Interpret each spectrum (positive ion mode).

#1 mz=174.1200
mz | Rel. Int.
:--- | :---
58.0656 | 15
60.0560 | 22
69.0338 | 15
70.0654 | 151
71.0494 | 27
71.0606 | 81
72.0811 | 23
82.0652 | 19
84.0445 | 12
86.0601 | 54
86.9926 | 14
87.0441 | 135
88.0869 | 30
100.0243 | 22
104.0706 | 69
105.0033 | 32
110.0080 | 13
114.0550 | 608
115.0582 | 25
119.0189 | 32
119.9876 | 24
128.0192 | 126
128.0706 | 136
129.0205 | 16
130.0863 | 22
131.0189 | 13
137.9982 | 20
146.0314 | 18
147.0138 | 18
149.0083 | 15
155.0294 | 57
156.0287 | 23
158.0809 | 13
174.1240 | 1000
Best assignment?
Formula: undetermined. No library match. Retention 0.3 min.

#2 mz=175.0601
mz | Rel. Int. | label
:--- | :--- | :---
53.0391 | 21 | 
53.9396 | 29 | 
55.0548 | 116 | C4H7+
57.0341 | 144 | C3H5O+
59.0498 | 30 | 
61.0289 | 101 | C2H5O2+
69.0338 | 791 | C4H5O+
71.0495 | 123 | C4H7O+
73.0287 | 29 | 
74.9311 | 21 | 
81.0335 | 149 | C5H5O+ (loss of C2H6O4)
83.0493 | 565 | C5H7O+ (loss of C2H4O4)
84.9600 | 21 | 
85.0285 | 282 | C4H5O2+ (loss of C3H6O3)
87.0442 | 353 | C4H7O2+ (loss of C3H4O3)
92.9002 | 239 | 
99.0441 | 141 | C5H7O2+ (loss of C2H4O3)
103.0390 | 173 | C4H7O3+ (loss of C3H4O2)
111.0440 | 288 | C6H7O2+ (loss of CH2O2 + H2O)
125.0023 | 32 | 
126.9557 | 97 | 
129.0547 | 281 | C6H9O3+ (loss of CH2O2)
133.9268 | 319 | 
133.9496 | 23 | 
144.9661 | 95 | 
147.0652 | 384 | C6H11O4+ (loss of CO)
151.9377 | 1000 | 
169.9480 | 41 | 
175.0602 | 104 | C7H11O5+ (precursor)
What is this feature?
Likely formula C7H10O5 ([M+H]+, ion C7H11O5+). (p = 0.72). Retention 0.2 min.
Chance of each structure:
0.41 O=COC1COC2C(O)COC12 as [M+H]+
0.06 [2-(3,4-dihydroxyoxolan-2-yl)-2-hydroxyethyl] formate, O=COCC(O)C1OCC(O)C1O as [M+H-H2O]+
0.06 3,5,10,11-tetraoxatricyclo[6.2.1.02,6]undecan-7-ol, OC1C2COC(O2)C2OCOC12 as [M+H]+
0.47 none of these

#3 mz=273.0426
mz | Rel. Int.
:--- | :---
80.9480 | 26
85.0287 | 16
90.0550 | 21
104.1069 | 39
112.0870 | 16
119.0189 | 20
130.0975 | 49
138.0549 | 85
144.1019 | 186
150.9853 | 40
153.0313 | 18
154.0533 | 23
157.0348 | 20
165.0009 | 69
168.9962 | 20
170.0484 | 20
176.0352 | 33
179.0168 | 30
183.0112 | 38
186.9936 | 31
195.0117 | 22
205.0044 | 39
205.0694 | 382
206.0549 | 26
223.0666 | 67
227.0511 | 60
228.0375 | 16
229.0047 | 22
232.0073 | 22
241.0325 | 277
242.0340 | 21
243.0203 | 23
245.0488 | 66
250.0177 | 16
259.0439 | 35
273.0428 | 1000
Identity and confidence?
Neutral losses: CO to 245.0488. Formula: undetermined. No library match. Retention 0.3 min.

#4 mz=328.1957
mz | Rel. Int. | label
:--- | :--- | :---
63.0247 | 34 | 
73.0286 | 292 | C3H5O2+
80.9479 | 51 | 
84.0313 | 46 | 
89.0597 | 1000 | C4H9O2+
133.0860 | 729 | C6H13O3+
151.9070 | 48 | 
177.1120 | 68 | C8H17O4+
199.8654 | 46 | 
226.8932 | 85 | 
256.9752 | 49 | 
264.8730 | 84 | 
283.1739 | 312 | C12H27O7+ (loss of CH3NO)
Which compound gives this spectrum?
[M+NH4]+ of C13H26O8, probably O=COCCOCCOCCOCCOCCOCCO. Class: Carboxylic acids and derivatives. (p = 0.74). Retention 0.1 min.
Chance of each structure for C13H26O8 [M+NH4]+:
0.74 O=COCCOCCOCCOCCOCCOCCO
0.26 none of these

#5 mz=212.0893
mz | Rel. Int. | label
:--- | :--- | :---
58.0655 | 34 | 
59.0734 | 26 | 
60.0561 | 69 | 
60.0812 | 39 | 
62.9821 | 89 | 
74.0715 | 179 | 
76.0759 | 584 | C3H10NO+
80.9480 | 66 | 
82.9450 | 120 | 
94.0651 | 323 | C6H8N+
96.9218 | 815 | 
108.0420 | 24 | 
109.0260 | 66 | C4H6NaO2+
124.0369 | 103 | C4H7NNaO2+ (loss of C4H8O2)
125.0209 | 77 | C4H6NaO3+ (loss of C4H9NO)
138.0550 | 1000 | C7H8NO2+ (loss of CH7NaO2)
142.0348 | 46 | 
143.0359 | 36 | 
152.0316 | 71 | C5H7NNaO3+ (loss of C3H8O)
152.0821 | 22 | 
152.9594 | 87 | 
153.0159 | 795 | C5H6NaO4+ (loss of C3H9N)
153.0520 | 83 | C6H10NaO3+ (loss of C2H5NO)
154.0192 | 25 | 
160.0457 | 49 | 
161.0208 | 20 | 
161.0469 | 21 | 
183.0621 | 23 | 
184.0815 | 26 | 
198.9259 | 50 | 
202.0923 | 95 | 
212.0895 | 937 | C8H15NNaO4+ (precursor)
Best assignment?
Likely formula C8H15NO4 ([M+Na]+, ion C8H15NNaO4+). (p = 0.78). Retention 0.3 min.

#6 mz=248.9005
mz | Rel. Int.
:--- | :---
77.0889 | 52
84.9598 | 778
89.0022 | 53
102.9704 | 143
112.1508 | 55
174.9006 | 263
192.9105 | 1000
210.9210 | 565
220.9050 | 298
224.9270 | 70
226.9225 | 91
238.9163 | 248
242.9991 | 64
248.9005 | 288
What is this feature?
Likely inorganic or metal-containing ion. (p = 0.80). Retention 0.2 min.

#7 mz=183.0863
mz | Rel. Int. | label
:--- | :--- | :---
55.0183 | 33 | 
55.0547 | 50 | C4H7+
57.0339 | 133 | C3H5O+
61.0288 | 132 | C2H5O2+
69.0338 | 1000 | C4H5O+
70.0371 | 26 | 
71.0494 | 55 | C4H7O+
73.0286 | 44 | C3H5O2+
81.0336 | 42 | C5H5O+
83.0492 | 254 | C5H7O+
84.0808 | 24 | 
85.0285 | 209 | C4H5O2+ (loss of C2H10O4)
87.0441 | 113 | C4H7O2+ (loss of C2H8O4)
99.0440 | 175 | C5H7O2+ (loss of CH8O4)
100.0243 | 81 | 
103.0389 | 54 | C4H7O3+ (loss of C2H8O3)
105.0033 | 33 | 
110.0086 | 47 | 
111.0440 | 158 | C6H7O2+ (loss of H8O4)
113.9637 | 67 | 
117.9905 | 28 | 
118.0349 | 25 | 
119.0190 | 28 | 
119.9877 | 34 | 
128.0192 | 473 | 
129.0204 | 40 | 
129.0545 | 119 | C6H9O3+ (loss of 3 H2O)
131.0187 | 20 | 
131.9742 | 26 | 
136.0011 | 21 | 
137.9982 | 28 | 
141.0318 | 26 | 
143.0190 | 23 | 
146.0298 | 73 | 
147.0651 | 90 | C6H11O4+ (loss of 2 H2O)
161.0293 | 27 | 
Which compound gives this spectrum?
Likely Mannitol, OCC(O)C(O)C(O)C(O)CO or a close isomer (C6H14O6, [M+H]+). (p = 0.86). Retention 0.3 min.
Chance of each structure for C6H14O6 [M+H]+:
0.86 Mannitol, OCC(O)C(O)C(O)C(O)CO
0.14 none of these

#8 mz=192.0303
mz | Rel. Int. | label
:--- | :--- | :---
62.9821 | 46 | 
84.0421 | 167 | C2H7NNaO+
100.0243 | 22 | 
118.0862 | 114 | 
128.0192 | 138 | 
130.9774 | 1000 | C2H4NaO3S+ (loss of C2H7NO)
146.0296 | 26 | 
148.9882 | 21 | 
174.0139 | 40 | 
174.9977 | 24 | 
192.0300 | 572 | C4H11NNaO4S+ (precursor)
What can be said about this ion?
Tentative composition C4H11NNaO4S+. (p = 0.51). Retention 0.3 min.

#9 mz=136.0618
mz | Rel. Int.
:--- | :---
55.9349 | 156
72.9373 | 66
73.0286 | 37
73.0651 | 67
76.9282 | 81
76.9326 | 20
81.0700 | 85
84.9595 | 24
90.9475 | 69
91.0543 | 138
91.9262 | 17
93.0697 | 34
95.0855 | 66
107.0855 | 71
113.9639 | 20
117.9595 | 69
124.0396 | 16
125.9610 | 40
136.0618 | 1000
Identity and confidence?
The ion is C5H6N5+. This scan alone may not settle the call. Retention 0.1 min.

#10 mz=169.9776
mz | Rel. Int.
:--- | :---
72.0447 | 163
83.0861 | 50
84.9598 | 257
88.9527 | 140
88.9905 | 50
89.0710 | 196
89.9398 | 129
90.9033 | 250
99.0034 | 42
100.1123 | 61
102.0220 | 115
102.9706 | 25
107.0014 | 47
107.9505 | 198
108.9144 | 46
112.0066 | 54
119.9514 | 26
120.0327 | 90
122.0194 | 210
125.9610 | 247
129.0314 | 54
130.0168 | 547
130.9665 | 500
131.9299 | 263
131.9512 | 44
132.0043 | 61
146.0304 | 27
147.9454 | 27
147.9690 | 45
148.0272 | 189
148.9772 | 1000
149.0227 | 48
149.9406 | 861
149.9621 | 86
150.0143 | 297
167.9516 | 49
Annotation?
Likely inorganic or metal-containing ion. (p = 0.80). Retention 0.2 min.

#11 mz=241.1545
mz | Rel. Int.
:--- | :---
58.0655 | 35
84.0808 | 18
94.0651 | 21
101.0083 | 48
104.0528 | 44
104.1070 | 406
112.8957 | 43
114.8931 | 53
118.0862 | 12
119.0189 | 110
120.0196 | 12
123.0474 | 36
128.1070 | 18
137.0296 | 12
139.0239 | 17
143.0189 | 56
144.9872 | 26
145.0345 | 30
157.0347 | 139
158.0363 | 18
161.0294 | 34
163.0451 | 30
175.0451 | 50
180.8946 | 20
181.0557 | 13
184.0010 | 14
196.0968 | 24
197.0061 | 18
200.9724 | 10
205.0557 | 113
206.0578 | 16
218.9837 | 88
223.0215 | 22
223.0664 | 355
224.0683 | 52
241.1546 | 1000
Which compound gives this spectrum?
Tentative composition C12H21N2O3+. This scan alone may not settle the call. Retention 0.3 min.

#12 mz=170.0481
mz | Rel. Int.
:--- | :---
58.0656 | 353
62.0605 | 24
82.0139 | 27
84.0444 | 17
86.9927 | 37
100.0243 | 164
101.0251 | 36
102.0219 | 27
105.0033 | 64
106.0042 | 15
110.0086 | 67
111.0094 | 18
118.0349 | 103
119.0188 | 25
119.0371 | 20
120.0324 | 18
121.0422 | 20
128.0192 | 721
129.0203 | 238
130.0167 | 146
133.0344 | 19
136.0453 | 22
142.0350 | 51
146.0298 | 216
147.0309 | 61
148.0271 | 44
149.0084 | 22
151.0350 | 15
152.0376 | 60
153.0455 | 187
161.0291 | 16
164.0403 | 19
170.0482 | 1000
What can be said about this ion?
Tentative composition C4H12NO4S+. This scan alone may not settle the call. Retention 0.3 min.

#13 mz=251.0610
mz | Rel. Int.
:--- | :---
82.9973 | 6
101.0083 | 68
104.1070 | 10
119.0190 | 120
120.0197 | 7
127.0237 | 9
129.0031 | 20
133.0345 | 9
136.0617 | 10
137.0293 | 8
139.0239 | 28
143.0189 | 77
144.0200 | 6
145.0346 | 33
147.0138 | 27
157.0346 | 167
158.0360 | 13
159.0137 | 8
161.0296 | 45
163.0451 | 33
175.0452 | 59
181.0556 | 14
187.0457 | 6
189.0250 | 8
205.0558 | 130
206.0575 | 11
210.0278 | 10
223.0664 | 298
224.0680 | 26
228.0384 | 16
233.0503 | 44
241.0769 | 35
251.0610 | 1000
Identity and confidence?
Neutral losses: H2O to 233.0503, CO to 223.0664, CH2O2 to 205.0558, C5H8O4 to 119.0190. Formula: undetermined. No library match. Retention 0.3 min.

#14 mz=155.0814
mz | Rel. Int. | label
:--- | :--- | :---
58.0656 | 130 | C3H8N+ (loss of C4H3NO2)
59.0495 | 6 | C3H7O+ (loss of C4H4N2O)
59.0689 | 9 | 
61.0110 | 9 | 
72.0810 | 43 | C4H10N+ (loss of C3HNO2)
74.0967 | 7 | 
82.0139 | 12 | 
95.0604 | 12 | C5H7N2+ (loss of C2H4O2)
97.0281 | 6 | C5H5O2+ (loss of C2H6N2)
100.0243 | 86 | 
101.0084 | 6 | 
101.0252 | 6 | 
102.0220 | 10 | 
103.0244 | 7 | 
105.0033 | 12 | 
109.0760 | 63 | C6H9N2+ (loss of CH2O2)
110.0146 | 6 | 
110.0840 | 51 | 
111.0919 | 20 | C6H11N2+ (loss of CO2)
114.0400 | 9 | 
118.0349 | 31 | 
119.0189 | 20 | 
124.0117 | 5 | 
128.0193 | 28 | 
130.0164 | 7 | 
131.0191 | 39 | 
132.0190 | 7 | 
132.0504 | 6 | 
133.0166 | 7 | 
133.0344 | 23 | 
137.0709 | 16 | C7H9N2O+ (loss of H2O)
142.0350 | 15 | 
146.0228 | 11 | 
150.0067 | 7 | 
151.0452 | 6 | 
155.0815 | 1000 | C7H11N2O2+ (precursor)
Best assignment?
Likely formula C7H10N2O2 ([M+H]+, ion C7H11N2O2+). (p = 0.79). Retention 0.3 min.

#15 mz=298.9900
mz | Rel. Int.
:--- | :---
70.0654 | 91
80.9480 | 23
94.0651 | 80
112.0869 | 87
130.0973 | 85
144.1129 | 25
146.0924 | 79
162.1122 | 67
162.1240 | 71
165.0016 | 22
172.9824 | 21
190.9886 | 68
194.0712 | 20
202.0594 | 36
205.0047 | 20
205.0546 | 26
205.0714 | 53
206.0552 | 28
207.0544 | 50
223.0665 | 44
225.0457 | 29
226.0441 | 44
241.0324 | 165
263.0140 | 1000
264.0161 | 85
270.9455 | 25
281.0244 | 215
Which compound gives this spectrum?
Neutral losses: HCl to 263.0140. Small ions: 94.0651 C6H8N+, 70.0654 C4H8N+. Formula: undetermined. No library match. Retention 0.3 min.

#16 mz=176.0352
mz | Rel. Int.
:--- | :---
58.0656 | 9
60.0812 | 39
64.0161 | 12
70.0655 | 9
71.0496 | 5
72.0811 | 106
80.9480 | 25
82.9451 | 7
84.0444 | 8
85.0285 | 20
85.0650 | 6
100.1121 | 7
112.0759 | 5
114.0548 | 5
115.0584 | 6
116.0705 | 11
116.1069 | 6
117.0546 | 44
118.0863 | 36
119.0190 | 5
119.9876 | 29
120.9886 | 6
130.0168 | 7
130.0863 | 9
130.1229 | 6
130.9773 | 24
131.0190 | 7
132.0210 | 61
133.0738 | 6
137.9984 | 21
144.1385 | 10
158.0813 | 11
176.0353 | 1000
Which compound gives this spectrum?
Neutral losses: C2H7N to 130.9773. Formula: undetermined. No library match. Retention 0.3 min.

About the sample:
Source given for the study: environmental samples
Acquired on: Q Exactive
Preparation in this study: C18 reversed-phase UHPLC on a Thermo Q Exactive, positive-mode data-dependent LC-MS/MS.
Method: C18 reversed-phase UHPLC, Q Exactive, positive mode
Data set: EMP 500 Metabolomics
Keywords: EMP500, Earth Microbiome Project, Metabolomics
